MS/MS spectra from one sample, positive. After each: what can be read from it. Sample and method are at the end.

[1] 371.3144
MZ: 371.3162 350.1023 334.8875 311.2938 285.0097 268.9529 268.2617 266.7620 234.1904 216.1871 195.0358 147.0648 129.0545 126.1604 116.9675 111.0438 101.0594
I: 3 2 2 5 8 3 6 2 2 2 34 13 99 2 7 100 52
ann: [C22H43O4+ precursor] - - [C20H39O2+ (loss of C2H4O2)] - - - - - - - [C6H11O4+] [C6H9O3+] - - [C6H7O2+] [C5H9O2+]
-> [M+H]+ of C22H42O4, probably Di(2-ethylhexyl) adipate, CCCCC(CC)COC(=O)CCCCC(=O)OCC(CC)CCCC. Confidence 0.77. Observed at 1990 s.
Chance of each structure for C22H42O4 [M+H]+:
Di(2-ethylhexyl) adipate, CCCCC(CC)COC(=O)CCCCC(=O)OCC(CC)CCCC, p=0.77
Dioctyl adipate, CCCCCCCCOC(=O)CCCCC(=O)OCCCCCCCC, p=0.05
not listed, p=0.18

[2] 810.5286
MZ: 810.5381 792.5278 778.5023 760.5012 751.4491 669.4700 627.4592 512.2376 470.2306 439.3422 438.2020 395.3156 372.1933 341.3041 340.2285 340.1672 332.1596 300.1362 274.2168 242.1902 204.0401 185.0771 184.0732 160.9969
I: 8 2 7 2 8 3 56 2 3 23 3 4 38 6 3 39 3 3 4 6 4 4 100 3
ann: - - [C43H73NO9P+ (loss of CH4O)] - - - - - - [C26H47O5+] - [C24H43O4+] - [C21H41O3+] - [C17H27NO4P+] - - - [C17H24N+] - - [C5H15NO4P+] -
-> Tentative composition C44H77NO10P+. Class: Glycerophospholipids. Confidence 0.57. Observed at 1994 s.

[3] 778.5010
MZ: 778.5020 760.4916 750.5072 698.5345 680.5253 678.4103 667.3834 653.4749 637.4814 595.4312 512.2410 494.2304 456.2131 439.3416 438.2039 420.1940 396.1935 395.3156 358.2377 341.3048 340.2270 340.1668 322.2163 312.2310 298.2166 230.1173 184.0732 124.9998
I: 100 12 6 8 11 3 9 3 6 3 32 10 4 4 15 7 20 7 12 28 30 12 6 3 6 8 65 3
ann: [C43H73NO9P+ precursor] [C43H71NO8P+ (loss of H2O)] [C42H73NO8P+ (loss of CO)] [C43H72NO6+ (loss of HPO3)] [C43H70NO5+ (loss of H3PO4)] [C37H61NO8P+] [C35H58NO9P+•] - [C41H65O5+] [C31H64O8P+] [C25H39NO8P+] [C25H37NO7P+] [C22H35NO7P+] [C26H47O5+] [C22H33NO6P+] - - [C24H43O4+] [C22H32NO3+] [C21H41O3+] [C22H30NO2+] [C17H27NO4P+] [C22H28NO+] - [C20H28NO+] [C14H16NO2+] [C5H15NO4P+] [C2H6O4P+]
-> Tentative composition C43H73NO9P+. Confidence 0.74. Observed at 1998 s.

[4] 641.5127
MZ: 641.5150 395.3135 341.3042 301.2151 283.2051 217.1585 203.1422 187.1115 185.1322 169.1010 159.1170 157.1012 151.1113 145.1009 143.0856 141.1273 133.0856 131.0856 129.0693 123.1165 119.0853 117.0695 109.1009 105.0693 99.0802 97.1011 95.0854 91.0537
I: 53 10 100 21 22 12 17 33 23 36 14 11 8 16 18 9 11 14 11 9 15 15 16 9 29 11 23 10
ann: [C41H69O5+ precursor] [C24H43O4+] [C21H41O3+] [C20H29O2+] [C20H27O+] [C15H21O+] [C14H19O+] [C13H15O+] [C14H17+] [C13H13+] [C12H15+] [C12H13+] [C10H15O+] [C11H13+] [C11H11+] [C9H17O+] - [C10H11+] [C10H9+] [C9H15+] [C9H11+] [C9H9+] [C8H13+] [C8H9+] [C6H11O+] [C7H13+] [C7H11+] [C7H7+]
-> C41H69O5+; most likely C41H70O6 as [M+H-H2O]+. No structure assigned. Confidence 0.83. Observed at 2012 s.

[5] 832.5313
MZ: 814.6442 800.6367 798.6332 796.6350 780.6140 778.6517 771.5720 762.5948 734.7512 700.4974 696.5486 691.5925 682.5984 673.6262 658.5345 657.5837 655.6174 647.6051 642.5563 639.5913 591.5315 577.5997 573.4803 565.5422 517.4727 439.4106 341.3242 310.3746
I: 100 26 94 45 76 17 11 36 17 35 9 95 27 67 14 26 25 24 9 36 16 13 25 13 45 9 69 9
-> Tentative composition C43H79NO12P+. A better scan would help confirm this. Much of the strong signal is not assigned to this ion. Observed at 2015 s.

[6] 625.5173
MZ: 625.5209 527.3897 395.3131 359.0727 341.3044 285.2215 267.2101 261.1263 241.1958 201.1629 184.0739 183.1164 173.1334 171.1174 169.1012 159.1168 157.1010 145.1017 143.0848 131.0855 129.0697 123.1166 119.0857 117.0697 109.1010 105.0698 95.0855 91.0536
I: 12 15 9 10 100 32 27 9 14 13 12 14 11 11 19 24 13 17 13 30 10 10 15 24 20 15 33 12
ann: [C41H69O4+ precursor] - [C24H43O4+] - [C21H41O3+] [C20H29O+] [C20H27+] [C19H17O+] [C18H25+] [C15H21+] - [C14H15+] - [C13H15+] [C13H13+] [C12H15+] [C12H13+] [C11H13+] [C11H11+] [C10H11+] [C10H9+] [C9H15+] [C9H11+] [C9H9+] [C8H13+] [C8H9+] [C7H11+] [C7H7+]
-> C41H69O4+; most likely C41H70O5 as [M+H-H2O]+. No structure assigned. Class: Glycerolipids. Confidence 0.89. Observed at 2019 s.

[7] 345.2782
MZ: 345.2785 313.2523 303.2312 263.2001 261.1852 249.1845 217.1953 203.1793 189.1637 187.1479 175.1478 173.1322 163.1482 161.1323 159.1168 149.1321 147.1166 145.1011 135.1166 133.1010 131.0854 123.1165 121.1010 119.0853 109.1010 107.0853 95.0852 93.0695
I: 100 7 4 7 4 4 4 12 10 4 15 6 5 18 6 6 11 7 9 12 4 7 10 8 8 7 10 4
ann: [C23H37O2+ precursor] [C22H33O+ (loss of CH4O)] [C20H31O2+ (loss of C3H6)] [C17H27O2+ (loss of C6H10)] [C17H25O2+ (loss of C6H12)] [C16H25O2+ (loss of C7H12)] [C16H25+] [C15H23+] [C14H21+] [C14H19+] [C13H19+] [C13H17+] [C12H19+] [C12H17+] [C12H15+] [C11H17+] [C11H15+] [C11H13+] [C10H15+] [C10H13+] [C10H11+] [C9H15+] [C9H13+] [C9H11+] [C8H13+] [C8H11+] [C7H11+] [C7H9+]
-> Likely the lipid FA 22:5 methyl ester (C23H36O2, [M+H]+). Confidence 0.80. Observed at 2028 s.

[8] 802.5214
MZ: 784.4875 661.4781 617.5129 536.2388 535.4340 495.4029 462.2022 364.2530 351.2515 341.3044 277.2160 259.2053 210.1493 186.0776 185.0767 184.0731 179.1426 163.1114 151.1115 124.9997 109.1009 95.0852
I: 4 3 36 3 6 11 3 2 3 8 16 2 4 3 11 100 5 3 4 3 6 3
ann: - - [C39H69O5+] - [C33H59O5+] [C30H55O5+] - - - [C21H41O3+] [C18H29O2+] - [C12H20NO2+] - - [C5H15NO4P+] [C12H19O+] - - - [C8H13+] -
-> Likely the lipid PS 36:3;O (C42H76NO11P, [M+H]+). Confidence 0.89. Observed at 2042 s.

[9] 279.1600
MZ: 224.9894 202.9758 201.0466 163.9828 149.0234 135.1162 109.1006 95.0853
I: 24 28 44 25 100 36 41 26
ann: - - - - [C8H5O3+] [C10H15+] [C8H13+] [C7H11+]
-> Tentative composition C16H23O4+. A better scan would help confirm this. Confidence 0.81. Observed at 2043 s.
Chance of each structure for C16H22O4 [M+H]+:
Octyl hydrogen phthalate, CCCCCCCCOC(=O)c1ccccc1C(=O)O, p=0.19
Diisobutyl phthalate, CC(C)COC(=O)c1ccccc1C(=O)OCC(C)C, p=0.05
Dibutyl phthalate, CCCCOC(=O)c1ccccc1C(=O)OCCCC, p=0.05
not listed, p=0.71

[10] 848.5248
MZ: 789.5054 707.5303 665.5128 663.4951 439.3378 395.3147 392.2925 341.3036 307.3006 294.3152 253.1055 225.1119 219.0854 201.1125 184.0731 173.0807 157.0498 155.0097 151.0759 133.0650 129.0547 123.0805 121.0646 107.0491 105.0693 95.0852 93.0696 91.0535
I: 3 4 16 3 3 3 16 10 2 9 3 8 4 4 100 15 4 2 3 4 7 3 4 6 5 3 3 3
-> Low-mass fragments fit 129.0547 C6H9O3+, 107.0491 C7H7O+. Observed at 2049 s.

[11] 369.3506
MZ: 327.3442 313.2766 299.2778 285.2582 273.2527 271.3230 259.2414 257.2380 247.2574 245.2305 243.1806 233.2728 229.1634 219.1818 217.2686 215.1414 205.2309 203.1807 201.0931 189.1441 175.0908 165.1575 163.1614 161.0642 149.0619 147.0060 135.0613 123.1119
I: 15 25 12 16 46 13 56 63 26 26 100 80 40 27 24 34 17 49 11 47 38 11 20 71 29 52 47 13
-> Ion formula C27H45+; adduct and structure open. A better scan would help confirm this. Much of the strong signal is not assigned to this ion. Observed at 2053 s.

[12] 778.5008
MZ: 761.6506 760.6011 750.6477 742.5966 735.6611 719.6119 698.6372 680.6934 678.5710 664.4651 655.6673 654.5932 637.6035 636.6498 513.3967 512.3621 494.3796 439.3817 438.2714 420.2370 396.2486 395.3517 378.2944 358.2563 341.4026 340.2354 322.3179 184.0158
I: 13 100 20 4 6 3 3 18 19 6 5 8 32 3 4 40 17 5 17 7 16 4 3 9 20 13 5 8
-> Tentative composition C43H73NO9P+. A better scan would help confirm this. Much of the strong signal is not assigned to this ion. Observed at 2061 s.

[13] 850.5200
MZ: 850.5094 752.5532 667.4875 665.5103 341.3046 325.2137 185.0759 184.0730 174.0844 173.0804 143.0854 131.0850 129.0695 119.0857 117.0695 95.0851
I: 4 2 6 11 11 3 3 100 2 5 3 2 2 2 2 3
ann: - - - - [C21H41O3+] - - [C5H15NO4P+] - [C8H13O4+] - - - - - -
-> Tentative composition C46H77NO11P+. Confidence 0.82. Observed at 2071 s.

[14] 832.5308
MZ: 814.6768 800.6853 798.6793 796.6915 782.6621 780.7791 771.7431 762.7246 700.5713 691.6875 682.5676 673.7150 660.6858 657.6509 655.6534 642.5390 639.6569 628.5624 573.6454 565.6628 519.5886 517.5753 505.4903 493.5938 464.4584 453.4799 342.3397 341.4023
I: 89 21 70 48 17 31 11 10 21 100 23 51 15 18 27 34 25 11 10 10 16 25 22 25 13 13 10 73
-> Tentative composition C43H79NO12P+. A better scan would help confirm this. Much of the strong signal is not assigned to this ion. Observed at 2077 s.

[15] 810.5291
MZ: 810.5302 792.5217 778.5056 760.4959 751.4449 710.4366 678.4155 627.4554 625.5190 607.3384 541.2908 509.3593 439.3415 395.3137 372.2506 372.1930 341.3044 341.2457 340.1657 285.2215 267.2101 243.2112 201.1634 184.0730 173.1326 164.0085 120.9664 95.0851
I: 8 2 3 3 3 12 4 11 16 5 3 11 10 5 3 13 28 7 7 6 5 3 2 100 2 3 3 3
ann: [C44H77NO10P+ precursor] - - - - [C38H65NO9P+] - - - [C33H52O8P+] - - [C26H47O5+] [C24H43O4+] - [C18H31NO5P+] [C21H41O3+] - [C17H27NO4P+] [C20H29O+] [C20H27+] - - [C5H15NO4P+] - - - -
-> Tentatively the lipid PS 38:5 (C44H76NO10P, [M+H]+). Confidence 0.56. Observed at 2080 s.

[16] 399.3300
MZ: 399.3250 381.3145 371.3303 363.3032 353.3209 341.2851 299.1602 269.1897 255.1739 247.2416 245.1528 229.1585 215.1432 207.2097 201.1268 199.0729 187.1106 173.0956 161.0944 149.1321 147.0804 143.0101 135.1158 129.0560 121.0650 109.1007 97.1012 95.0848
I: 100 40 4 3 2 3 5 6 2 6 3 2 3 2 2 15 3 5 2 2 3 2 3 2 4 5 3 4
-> Low-mass fragments fit 149.1321 C11H17+, 135.1158 C10H15+, 121.0650 C8H9O+, 109.1007 C8H13+, 97.1012 C7H13+, 95.0848 C7H11+. Observed at 2082 s.

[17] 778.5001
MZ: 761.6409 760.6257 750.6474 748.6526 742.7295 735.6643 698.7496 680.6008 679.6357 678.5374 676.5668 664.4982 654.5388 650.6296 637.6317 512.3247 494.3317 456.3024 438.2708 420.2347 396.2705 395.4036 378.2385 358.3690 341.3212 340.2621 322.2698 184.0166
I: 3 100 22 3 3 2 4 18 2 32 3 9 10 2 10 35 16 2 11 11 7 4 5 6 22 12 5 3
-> Tentative composition C43H73NO9P+. A better scan would help confirm this. Much of the strong signal is not assigned to this ion. Observed at 2122 s.

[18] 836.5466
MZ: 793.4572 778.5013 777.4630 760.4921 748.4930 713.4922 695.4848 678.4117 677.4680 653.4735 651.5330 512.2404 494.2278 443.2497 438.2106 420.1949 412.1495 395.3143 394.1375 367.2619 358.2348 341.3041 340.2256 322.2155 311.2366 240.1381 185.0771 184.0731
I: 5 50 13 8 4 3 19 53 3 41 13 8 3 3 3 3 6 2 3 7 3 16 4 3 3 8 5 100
ann: - [C43H73NO9P+ (loss of C3H6O)] - [C43H71NO8P+ (loss of C3H8O2)] - - - [C37H61NO8P+] - - - [C25H39NO8P+] - - - - - - - - - [C21H41O3+] - - - [C16H18NO+] - [C5H15NO4P+]
-> Tentative composition C46H79NO10P+. Another ion of the same compound would help confirm this. Confidence 0.65. Observed at 2123 s.

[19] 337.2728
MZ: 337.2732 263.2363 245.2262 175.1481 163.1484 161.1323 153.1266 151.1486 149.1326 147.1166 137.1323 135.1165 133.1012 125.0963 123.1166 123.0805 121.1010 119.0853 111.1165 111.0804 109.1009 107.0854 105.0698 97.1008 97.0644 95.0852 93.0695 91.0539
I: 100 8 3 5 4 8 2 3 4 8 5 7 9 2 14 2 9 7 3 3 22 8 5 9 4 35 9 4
ann: [C21H37O3+ precursor] [C18H31O+ (loss of C3H6O2)] [C18H29+ (loss of C3H8O3)] [C13H19+] [C12H19+] [C12H17+] [C10H17O+] [C11H19+] [C11H17+] [C11H15+] [C10H17+] [C10H15+] [C10H13+] [C8H13O+] [C9H15+] [C8H11O+] [C9H13+] [C9H11+] [C8H15+] [C7H11O+] [C8H13+] [C8H11+] [C8H9+] [C7H13+] [C6H9O+] [C7H11+] [C7H9+] [C7H7+]
-> Likely the lipid MG 18:2 (C21H38O4, [M+H-H2O]+). Confidence 0.72. Observed at 2140 s.

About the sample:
Species: Papio anubis
Mass spectrometer: LTQ Orbitrap Velos (Thermo Scientific)
Material: fetal cardiac tissue
Dataset: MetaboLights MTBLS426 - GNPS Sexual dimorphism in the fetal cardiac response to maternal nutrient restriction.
Tags: Papio anubis
MassIVE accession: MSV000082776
